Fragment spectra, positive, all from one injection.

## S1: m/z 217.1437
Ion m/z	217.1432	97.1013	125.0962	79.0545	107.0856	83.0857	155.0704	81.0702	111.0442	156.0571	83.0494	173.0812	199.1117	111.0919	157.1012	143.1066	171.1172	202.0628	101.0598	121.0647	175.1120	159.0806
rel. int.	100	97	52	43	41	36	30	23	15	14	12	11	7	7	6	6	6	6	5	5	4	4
ion	precursor	C7H13+	C8H13O+ loss of C3H8O3	C6H7+	C8H11+	C6H11+	C8H11O3+ loss of C3H10O	C6H9+	C6H7O2+	-	C5H7O+	C8H13O4+ loss of C3H8	-	-	-	C8H15O2+ loss of C3H6O2	-	-	C5H9O2+	C8H9O+ loss of C3H12O3	-	-
Call: Tentatively the lipid MG 8:0;O (C11H22O5, [M+H-H2O]+). Confidence 0.69. It comes off at 2.7 min.

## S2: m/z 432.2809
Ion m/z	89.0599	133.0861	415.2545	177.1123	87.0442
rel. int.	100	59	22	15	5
ion	C4H9O2+	C6H13O3+	C18H39O10+ loss of NH3	C8H17O4+	C4H7O2+
Call: Likely Nonaethylene glycol, OCCOCCOCCOCCOCCOCCOCCOCCOCCO (C18H38O10, [M+NH4]+). Class: Organooxygen compounds. Confidence 0.88. It comes off at 2.6 min.
Ranked candidates for C18H38O10 [M+NH4]+: Nonaethylene glycol, OCCOCCOCCOCCOCCOCCOCCOCCOCCO: 0.88; none of these: 0.12

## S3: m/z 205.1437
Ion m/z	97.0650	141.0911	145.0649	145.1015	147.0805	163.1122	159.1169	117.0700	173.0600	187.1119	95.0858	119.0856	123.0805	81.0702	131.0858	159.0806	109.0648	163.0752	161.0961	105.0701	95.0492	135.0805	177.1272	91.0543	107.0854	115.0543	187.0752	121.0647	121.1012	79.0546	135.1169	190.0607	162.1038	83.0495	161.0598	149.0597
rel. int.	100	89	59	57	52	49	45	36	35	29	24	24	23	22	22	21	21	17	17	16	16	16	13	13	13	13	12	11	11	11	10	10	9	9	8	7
ion	C6H9O+	C8H13O2+ loss of C2H8O2	-	-	-	-	-	C9H9+ loss of CH12O4	-	-	C7H11+	C9H11+ loss of CH10O4	C8H11O+ loss of C2H10O3	C6H9+	-	-	C7H9O+ loss of C3H12O3	-	-	C8H9+	C6H7O+	C9H11O+ loss of CH10O3	-	C7H7+	C8H11+ loss of C2H10O4	-	-	C8H9O+ loss of C2H12O3	C9H13+ loss of CH8O4	C6H7+	-	-	-	C5H7O+	-	-
Call: Likely formula C10H20O4 ([M+H]+, ion C10H21O4+). Confidence 0.80. It comes off at 2.7 min.

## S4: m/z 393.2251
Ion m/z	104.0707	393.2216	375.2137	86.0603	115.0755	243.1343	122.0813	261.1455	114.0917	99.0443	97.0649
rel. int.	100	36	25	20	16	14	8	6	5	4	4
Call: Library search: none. Candidate ion formulas, none certain: C17H33N2O8+, score 0.10. Neutral losses: H2O to 375.2137. Fragments with one fitting formula: 122.0813 C4H12NO3+, 115.0755 C6H11O2+, 114.0917 C6H12NO+, 104.0707 C4H10NO2+, 86.0603 C4H8NO+. It comes off at 2.7 min.

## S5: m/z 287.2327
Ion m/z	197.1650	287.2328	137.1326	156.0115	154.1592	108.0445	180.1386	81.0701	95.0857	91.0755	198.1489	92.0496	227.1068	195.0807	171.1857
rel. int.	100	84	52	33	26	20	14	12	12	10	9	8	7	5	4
ion	C11H21N2O+ loss of C4H10O2	precursor	C10H17+	-	C10H20N+	C6H6NO+	-	C6H9+	C7H11+	C4H11O2+	C11H20NO2+ loss of C4H11NO	C6H6N+	-	-	C10H23N2+
Call: Tentative composition C15H31N2O3+. Confidence 0.59. It comes off at 2.7 min.

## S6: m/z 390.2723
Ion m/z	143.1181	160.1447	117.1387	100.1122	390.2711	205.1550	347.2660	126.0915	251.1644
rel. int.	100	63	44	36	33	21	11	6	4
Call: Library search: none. No formula scored well. Neutral losses: HNCO to 347.2660. Fragments with one fitting formula: 160.1447 C7H18N3O+, 143.1181 C7H15N2O+, 126.0915 C7H12NO+, 117.1387 C6H17N2+, 100.1122 C6H14N+. It comes off at 2.6 min.

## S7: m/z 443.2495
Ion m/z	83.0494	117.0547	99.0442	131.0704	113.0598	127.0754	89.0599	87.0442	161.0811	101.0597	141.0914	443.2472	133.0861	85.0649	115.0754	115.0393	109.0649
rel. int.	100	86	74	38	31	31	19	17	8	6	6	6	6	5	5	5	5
ion	C5H7O+	C5H9O3+	C5H7O2+	C6H11O3+	C6H9O2+	C7H11O2+	C4H9O2+	C4H7O2+	C7H13O4+	C5H9O2+	C8H13O2+	precursor	C6H13O3+	C5H9O+	C6H11O2+	C5H7O3+	C7H9O+
Call: Tentative composition C19H39O11+. Confidence 0.59. It comes off at 2.7 min.
Ranked candidates for C19H38O11 [M+H]+: O=C(O)CCOCCOCCOCCOCCOCCOCCOCCOCCO: 0.11; none of these: 0.89

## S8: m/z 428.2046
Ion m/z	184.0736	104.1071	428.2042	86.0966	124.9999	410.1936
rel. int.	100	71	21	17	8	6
ion	C5H15NO4P+	C5H14NO+	precursor	C5H12N+	C2H6O4P+	C17H33NO8P+ loss of H2O
Call: Probably LPC 9:1;O2, C17H34NO9P, as [M+H]+. Confidence 0.78. It comes off at 2.6 min.

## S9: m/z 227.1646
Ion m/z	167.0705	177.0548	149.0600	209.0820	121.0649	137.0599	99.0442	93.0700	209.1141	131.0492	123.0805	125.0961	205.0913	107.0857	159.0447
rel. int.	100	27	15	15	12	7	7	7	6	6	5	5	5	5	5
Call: Ion formula C13H23O3+; adduct and structure open. This scan alone may not settle the call. Some main peaks are unassigned, so the spectrum may be mixed. It comes off at 2.6 min.

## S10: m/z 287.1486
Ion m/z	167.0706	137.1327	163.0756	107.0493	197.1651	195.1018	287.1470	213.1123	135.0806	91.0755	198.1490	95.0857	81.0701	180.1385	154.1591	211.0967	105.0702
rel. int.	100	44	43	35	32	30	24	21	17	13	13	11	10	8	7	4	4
ion	C9H11O3+	C10H17+	-	C7H7O+	-	C11H15O3+ loss of C3H8O3	precursor	C11H17O4+ loss of C3H6O2	C9H11O+	C4H11O2+	-	C7H11+	C6H9+	-	-	C11H15O4+ loss of C3H8O2	C8H9+
Call: Tentatively COc1cc(CCCO)cc(OC)c1OC(CO)CO (C14H22O6, [M+H]+). This scan alone may not settle the call. Confidence 0.60. It comes off at 2.7 min.
Ranked candidates for C14H22O6 [M+H]+: COc1cc(CCCO)cc(OC)c1OC(CO)CO: 0.60; none of these: 0.40

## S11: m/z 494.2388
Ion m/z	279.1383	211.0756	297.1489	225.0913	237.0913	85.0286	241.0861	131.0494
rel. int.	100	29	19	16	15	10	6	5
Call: Likely formula C25H32O9 ([M+NH4]+, ion C25H36NO9+). Some main peaks are unassigned, so the spectrum may be mixed. It comes off at 2.7 min.

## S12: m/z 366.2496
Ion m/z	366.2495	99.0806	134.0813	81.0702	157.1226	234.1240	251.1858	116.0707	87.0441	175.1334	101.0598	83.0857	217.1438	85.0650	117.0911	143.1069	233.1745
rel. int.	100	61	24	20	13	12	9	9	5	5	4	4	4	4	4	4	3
ion	precursor	C6H11O+	-	C6H9+	C9H17O2+	-	C12H27O5+	-	C4H7O2+	C9H19O3+	C5H9O2+	C6H11+	C11H21O4+	C5H9O+	C6H13O2+	C8H15O2+	C12H25O4+
Call: Tentative composition C17H36NO7+. The call may need more than this one scan. Confidence 0.57. It comes off at 2.6 min.

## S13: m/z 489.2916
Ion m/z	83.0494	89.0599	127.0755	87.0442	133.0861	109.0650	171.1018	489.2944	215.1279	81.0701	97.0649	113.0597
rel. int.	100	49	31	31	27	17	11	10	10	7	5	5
ion	C5H7O+	C4H9O2+	C7H11O2+	C4H7O2+	C6H13O3+	C7H9O+	C9H15O3+	precursor	C11H19O4+	C6H9+	C6H9O+	C6H9O2+
Call: Likely formula C21H44O12 ([M+H]+, ion C21H45O12+). Confidence 0.89. It comes off at 2.6 min.
Ranked candidates for C21H44O12 [M+H]+: OCCOCCOCC(COCCOCCO)(COCCOCCO)COCCOCCO: 0.11; none of these: 0.89

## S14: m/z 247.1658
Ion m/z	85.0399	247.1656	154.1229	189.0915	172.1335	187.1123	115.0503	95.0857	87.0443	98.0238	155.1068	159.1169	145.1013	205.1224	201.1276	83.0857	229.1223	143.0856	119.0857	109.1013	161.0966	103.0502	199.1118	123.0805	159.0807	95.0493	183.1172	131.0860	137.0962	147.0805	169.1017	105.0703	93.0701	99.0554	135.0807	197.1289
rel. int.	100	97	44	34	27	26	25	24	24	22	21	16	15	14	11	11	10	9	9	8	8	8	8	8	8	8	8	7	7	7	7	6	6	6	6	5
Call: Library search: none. No formula scored well. Neutral losses: C2H5NO2 to 172.1335. Fragments with one fitting formula: 172.1335 C9H18NO2+, 155.1068 C9H15O2+, 154.1229 C9H16NO+, 137.0962 C9H13O+, 123.0805 C8H11O+, 115.0503 C4H7N2O2+, 109.1013 C8H13+, 103.0502 C3H7N2O2+, 99.0554 C4H7N2O+, 95.0857 C7H11+, 95.0493 C6H7O+, 93.0701 C7H9+, 87.0443 C4H7O2+, 85.0399 C3H5N2O+, 83.0857 C6H11+. It comes off at 2.6 min.

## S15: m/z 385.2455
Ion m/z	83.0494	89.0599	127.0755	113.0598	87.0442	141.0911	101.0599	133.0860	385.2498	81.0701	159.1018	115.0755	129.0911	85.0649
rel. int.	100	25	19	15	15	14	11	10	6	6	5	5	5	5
ion	C5H7O+	C4H9O2+	C7H11O2+	C6H9O2+	C4H7O2+	C8H13O2+	C5H9O2+	C6H13O3+	-	C6H9+	C8H15O3+	C6H11O2+	C7H13O2+	C5H9O+
Call: Likely formula C17H36O9 ([M+H]+, ion C17H37O9+). Confidence 0.83. It comes off at 2.6 min.

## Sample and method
Species named by the depositors: Homo sapiens
Mass spectrometer: Q Exactive
Study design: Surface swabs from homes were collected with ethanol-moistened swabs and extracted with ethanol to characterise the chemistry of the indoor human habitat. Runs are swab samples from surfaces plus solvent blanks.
Sample metadata: material: surface swab; extract: ethanol; setting: house
Project: Homechem LCMS data
Accession: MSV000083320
